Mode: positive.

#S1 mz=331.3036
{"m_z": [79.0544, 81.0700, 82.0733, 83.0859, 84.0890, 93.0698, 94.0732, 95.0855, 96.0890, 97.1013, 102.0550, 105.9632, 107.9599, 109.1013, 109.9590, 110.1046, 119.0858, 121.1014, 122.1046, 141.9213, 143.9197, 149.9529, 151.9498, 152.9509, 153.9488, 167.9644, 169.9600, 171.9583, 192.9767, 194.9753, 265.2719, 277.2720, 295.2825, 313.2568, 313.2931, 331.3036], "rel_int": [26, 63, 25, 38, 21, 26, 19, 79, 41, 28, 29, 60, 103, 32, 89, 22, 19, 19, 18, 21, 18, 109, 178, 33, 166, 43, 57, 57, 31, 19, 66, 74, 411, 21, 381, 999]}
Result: Composition C19H40NO3+; not identified further. What was isolated is the M+1 isotope of that ion.

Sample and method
Mass spectrometer: Q Exactive
Preparation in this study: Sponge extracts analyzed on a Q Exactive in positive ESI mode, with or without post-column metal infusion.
This injection: material: sponge extract; method: positive mode, Fe/Cu/Zn infusion
Title: 06102022 QE pos-mode
